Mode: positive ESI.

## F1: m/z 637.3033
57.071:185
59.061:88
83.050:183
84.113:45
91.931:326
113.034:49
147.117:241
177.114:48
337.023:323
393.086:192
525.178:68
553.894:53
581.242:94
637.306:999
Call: Tentative composition C33H51O8P2+. This scan alone may not settle the call. tR 314 s.

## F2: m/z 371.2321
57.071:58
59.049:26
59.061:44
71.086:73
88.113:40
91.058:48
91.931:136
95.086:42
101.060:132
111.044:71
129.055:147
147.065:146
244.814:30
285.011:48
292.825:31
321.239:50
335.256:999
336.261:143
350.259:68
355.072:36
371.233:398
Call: Precursor loses HCl to 335.256. Small ions: 71.086 C5H11+, 57.071 C4H9+. Formula: undetermined. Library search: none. tR 313 s.

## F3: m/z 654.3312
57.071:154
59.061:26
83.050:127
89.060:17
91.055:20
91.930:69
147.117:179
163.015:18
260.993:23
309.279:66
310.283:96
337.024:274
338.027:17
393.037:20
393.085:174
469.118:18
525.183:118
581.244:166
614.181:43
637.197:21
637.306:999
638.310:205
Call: [M+NH4]+ of C33H50O8P2; best candidate, uncertain: CC(C)(C)c1ccc(OP2(=O)OCC3(CO2)COP(=O)(Oc2ccc(C(C)(C)C)cc2C(C)(C)C)OC3)c(C(C)(C)C)c1. tR 314 s.
Chance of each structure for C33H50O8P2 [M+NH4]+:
  0.61 CC(C)(C)c1ccc(OP2(=O)OCC3(CO2)COP(=O)(Oc2ccc(C(C)(C)C)cc2C(C)(C)C)OC3)c(C(C)(C)C)c1
  0.39 none of these
Peak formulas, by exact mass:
  57.071 C4H9+
  83.050 C5H7O+
  147.117 C11H15+
  309.279 C20H37O2+
  525.183 C25H35O8P2+ (loss of C8H19N)
  581.244 C29H43O8P2+ (loss of C4H11N)
  637.306 C33H51O8P2+ (loss of NH3)

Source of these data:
Source: Homo sapiens
Instrument: Q-Exactive
Preparation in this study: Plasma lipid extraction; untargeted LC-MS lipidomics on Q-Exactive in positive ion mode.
Method: positive mode LC-MS, Q-Exactive
Clinical group: early-stage lung cancer
Material: plasma
Data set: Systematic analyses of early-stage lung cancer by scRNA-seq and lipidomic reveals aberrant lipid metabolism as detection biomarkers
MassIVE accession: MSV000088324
